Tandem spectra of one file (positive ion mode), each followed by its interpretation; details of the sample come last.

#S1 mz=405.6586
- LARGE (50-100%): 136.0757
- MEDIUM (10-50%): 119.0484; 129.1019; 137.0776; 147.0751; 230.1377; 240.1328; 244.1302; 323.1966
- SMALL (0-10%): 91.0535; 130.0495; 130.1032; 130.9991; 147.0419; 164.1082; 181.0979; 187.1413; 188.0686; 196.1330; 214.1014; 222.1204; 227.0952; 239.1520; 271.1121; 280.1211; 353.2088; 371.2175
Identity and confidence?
By mass alone: 147.0751 C5H11N2O3+, 136.0757 C8H10NO+, 130.0495 C5H8NO3+, 91.0535 C7H7+. tR 154 s.

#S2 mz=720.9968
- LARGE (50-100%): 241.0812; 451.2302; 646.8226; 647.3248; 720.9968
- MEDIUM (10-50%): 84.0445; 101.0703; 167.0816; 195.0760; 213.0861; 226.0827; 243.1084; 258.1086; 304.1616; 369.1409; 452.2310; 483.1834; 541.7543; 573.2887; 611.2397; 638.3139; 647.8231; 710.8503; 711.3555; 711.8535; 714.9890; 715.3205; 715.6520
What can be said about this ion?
By mass alone: 101.0703 C4H9N2O+, 84.0445 C4H6NO+. tR 175 s.

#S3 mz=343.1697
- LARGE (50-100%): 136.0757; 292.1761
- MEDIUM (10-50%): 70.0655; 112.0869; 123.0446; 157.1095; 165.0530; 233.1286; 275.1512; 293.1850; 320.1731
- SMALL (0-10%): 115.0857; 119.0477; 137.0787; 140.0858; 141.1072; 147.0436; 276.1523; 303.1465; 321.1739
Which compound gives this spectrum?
By mass alone: 136.0757 C8H10NO+, 123.0446 C7H7O2+, 115.0857 C5H11N2O+, 70.0655 C4H8N+. tR 148 s.

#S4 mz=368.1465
- LARGE (50-100%): 136.0757 [C8H10NO+]; 159.0768 [C6H11N2O3+]
- MEDIUM (10-50%): 99.0554 [C4H7N2O+]; 114.0541 [C5H8NO2+]; 119.0485 [C8H7O+]; 123.0426 [C5H5N3O+•]; 137.0795; 141.0662 [C6H9N2O2+]; 147.0441 [C9H7O2+]; 165.0548 [C9H9O3+]; 182.0812 [C9H12NO3+]; 203.1003
- SMALL (0-10%): 70.0652 [C4H8N+]; 88.0395 [C3H6NO2+]; 91.0521; 96.0444; 98.0226; 113.0689; 120.0796; 124.0413; 142.0497 [C6H8NO3+]; 160.0801; 162.0948; 166.0582; 183.0843; 187.0711 [C7H11N2O4+]; 204.1071; 253.1179
Best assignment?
[M+H]+ of C16H21N3O7; probably Asp-Ala-Tyr, CC(NC(=O)C(N)CC(=O)O)C(=O)NC(Cc1ccc(O)cc1)C(=O)O or a near isomer. Estimated probability 0.74. tR 35 s.
Candidates for C16H21N3O7 [M+H]+, with the chance of each: Asp-Ala-Tyr, CC(NC(=O)C(N)CC(=O)O)C(=O)NC(Cc1ccc(O)cc1)C(=O)O 0.74 | other 0.26

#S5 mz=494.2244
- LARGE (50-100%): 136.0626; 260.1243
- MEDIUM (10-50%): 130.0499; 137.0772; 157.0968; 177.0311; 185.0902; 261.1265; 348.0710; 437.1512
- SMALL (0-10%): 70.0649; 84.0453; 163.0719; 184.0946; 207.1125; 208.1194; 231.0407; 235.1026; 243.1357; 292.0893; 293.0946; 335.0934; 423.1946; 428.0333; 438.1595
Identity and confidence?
By mass alone: 130.0499 C5H8NO3+, 70.0649 C4H8N+. tR 45 s.

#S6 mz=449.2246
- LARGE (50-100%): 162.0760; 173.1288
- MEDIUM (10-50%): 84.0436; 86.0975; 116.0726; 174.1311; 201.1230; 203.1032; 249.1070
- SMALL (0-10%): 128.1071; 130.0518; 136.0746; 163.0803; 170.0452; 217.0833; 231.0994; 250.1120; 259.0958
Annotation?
By mass alone: 128.1071 C7H14NO+, 84.0436 C4H6NO+. tR 138 s.

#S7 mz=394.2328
- LARGE (50-100%): 86.0962 [C5H12N+]; 185.1646 [C10H21N2O+]; 279.1345 [C14H19N2O4+]
- MEDIUM (10-50%): 72.0803 [C4H10N+]; 120.0805 [C8H10N+]; 136.0750 [C8H10NO+]; 165.0547 [C9H9O3+]; 182.0797 [C9H12NO3+]; 183.1124 [C9H15N2O2+]; 186.1686; 201.1222 [C9H17N2O3+]; 213.1609; 280.1324 [C18H18NO2+]; 295.1648 [C15H23N2O4+ (C5H9NO lost)]
- SMALL (0-10%): 70.0661; 87.0999; 102.0559; 110.0730; 119.0489 [C8H7O+]; 123.0437 [C7H7O2+]; 129.1005; 137.0743; 147.0420; 156.1001; 166.0565; 166.0863 [C9H12NO2+]; 233.1257; 296.1677
Which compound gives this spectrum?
[M+H]+ of C20H31N3O5; a weak lead is Val-Ile-Tyr, CCC(C)C(NC(=O)C(N)C(C)C)C(=O)NC(Cc1ccc(O)cc1)C(=O)O or something close to it. Likely class: Polypeptides. Estimated probability 0.51. tR 169 s.

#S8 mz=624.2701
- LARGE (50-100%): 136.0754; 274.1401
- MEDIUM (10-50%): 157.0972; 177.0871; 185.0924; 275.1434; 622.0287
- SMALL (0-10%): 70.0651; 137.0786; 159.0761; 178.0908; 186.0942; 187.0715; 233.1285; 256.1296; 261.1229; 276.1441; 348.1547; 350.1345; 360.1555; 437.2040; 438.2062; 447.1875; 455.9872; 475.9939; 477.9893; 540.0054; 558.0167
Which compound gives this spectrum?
By mass alone: 159.0761 C6H11N2O3+, 70.0651 C4H8N+. tR 142 s.

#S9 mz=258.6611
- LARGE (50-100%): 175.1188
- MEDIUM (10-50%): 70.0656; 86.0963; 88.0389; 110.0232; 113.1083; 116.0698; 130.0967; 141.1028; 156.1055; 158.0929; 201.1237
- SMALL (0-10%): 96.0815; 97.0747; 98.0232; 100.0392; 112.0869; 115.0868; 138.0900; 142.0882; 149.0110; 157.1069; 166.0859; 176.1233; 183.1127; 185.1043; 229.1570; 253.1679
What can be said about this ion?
Not annotated. tR 151 s.

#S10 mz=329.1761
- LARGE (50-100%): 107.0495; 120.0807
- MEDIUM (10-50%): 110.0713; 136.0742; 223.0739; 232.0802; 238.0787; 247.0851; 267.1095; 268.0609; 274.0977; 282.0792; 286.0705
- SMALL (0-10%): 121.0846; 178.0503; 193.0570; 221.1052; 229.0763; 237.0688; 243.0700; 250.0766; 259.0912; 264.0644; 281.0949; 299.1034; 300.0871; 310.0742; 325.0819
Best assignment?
By mass alone: 120.0807 C8H10N+, 107.0495 C7H7O+. tR 142 s.

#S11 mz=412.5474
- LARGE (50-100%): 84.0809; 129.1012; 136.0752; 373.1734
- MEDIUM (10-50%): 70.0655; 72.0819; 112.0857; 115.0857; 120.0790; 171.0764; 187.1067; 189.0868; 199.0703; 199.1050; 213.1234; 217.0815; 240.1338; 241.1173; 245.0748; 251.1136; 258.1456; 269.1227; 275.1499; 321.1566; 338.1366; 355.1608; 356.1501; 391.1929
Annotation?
By mass alone: 115.0857 C5H11N2O+, 84.0809 C5H10N+, 70.0655 C4H8N+. tR 177 s.

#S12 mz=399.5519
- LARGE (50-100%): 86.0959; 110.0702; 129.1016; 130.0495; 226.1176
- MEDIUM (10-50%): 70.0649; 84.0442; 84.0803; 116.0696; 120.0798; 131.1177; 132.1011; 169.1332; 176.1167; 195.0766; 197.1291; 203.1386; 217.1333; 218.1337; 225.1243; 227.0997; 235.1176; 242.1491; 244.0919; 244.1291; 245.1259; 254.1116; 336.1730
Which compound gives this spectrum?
By mass alone: 130.0495 C5H8NO3+, 120.0798 C8H10N+, 116.0696 C5H10NO2+, 86.0959 C5H12N+, 84.0803 C5H10N+, 84.0442 C4H6NO+, 70.0649 C4H8N+. tR 180 s.

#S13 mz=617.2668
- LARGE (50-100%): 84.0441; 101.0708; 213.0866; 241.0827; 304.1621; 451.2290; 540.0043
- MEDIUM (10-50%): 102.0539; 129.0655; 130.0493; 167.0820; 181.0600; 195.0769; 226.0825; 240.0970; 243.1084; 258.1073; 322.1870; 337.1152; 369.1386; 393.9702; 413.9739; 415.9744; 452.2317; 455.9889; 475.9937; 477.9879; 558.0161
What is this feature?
By mass alone: 130.0493 C5H8NO3+, 129.0655 C5H9N2O2+, 102.0539 C4H8NO2+, 101.0708 C4H9N2O+, 84.0441 C4H6NO+. tR 168 s.

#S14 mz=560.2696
- LARGE (50-100%): 245.1127 [C10H17N2O5+]
- MEDIUM (10-50%): 120.0807 [C8H10N+]; 141.1013 [C7H13N2O+]; 169.0968 [C8H13N2O2+]; 246.1167; 392.1796 [C19H26N3O6+]; 560.2714 [C27H38N5O8+ precursor]
- SMALL (0-10%): 70.0652; 126.0541; 129.1025; 136.0767; 142.1036; 148.0611; 159.0842; 170.0985; 201.1235; 217.1334 [C13H17N2O+]; 218.1363; 227.1009; 247.1165; 270.1593; 298.1556; 316.1635 [C17H22N3O3+]; 393.1842; 413.2148; 414.2159; 489.2355
Annotation?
[M+H]+ of C27H37N5O8; probably CC(N)C(=O)N1CCCC1C(=O)NC(Cc1ccccc1)C(=O)N1CCCC1C(=O)NC(CCC(=O)O)C(=O)O or a near isomer. Likely class: Polypeptides. Estimated probability 0.78. tR 179 s.
Candidates for C27H37N5O8 [M+H]+, with the chance of each: CC(N)C(=O)N1CCCC1C(=O)NC(Cc1ccccc1)C(=O)N1CCCC1C(=O)NC(CCC(=O)O)C(=O)O 0.78 | other 0.22

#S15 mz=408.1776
- LARGE (50-100%): 136.0758 [C8H10NO+]; 245.1134 [C10H17N2O5+]
- MEDIUM (10-50%): 70.0650 [C4H8N+]; 246.1151
- SMALL (0-10%): 91.0527; 119.0488 [C8H7O+]; 137.0802; 147.0421; 148.0620; 182.0790; 202.0854; 227.1041; 233.1271; 247.1120; 261.1268; 292.1314; 343.7073; 408.1736 [C19H26N3O7+ precursor]
Which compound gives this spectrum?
[M+H]+ of C19H25N3O7; probably Tyr-Pro-Glu, NC(Cc1ccc(O)cc1)C(=O)N1CCCC1C(=O)NC(CCC(=O)O)C(=O)O or a near isomer. Estimated probability 0.75. tR 51 s.
Candidates for C19H25N3O7 [M+H]+, with the chance of each: Tyr-Pro-Glu, NC(Cc1ccc(O)cc1)C(=O)N1CCCC1C(=O)NC(CCC(=O)O)C(=O)O 0.75 | other 0.25

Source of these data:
Source: Mus musculus
Acquired on: impact
Sample: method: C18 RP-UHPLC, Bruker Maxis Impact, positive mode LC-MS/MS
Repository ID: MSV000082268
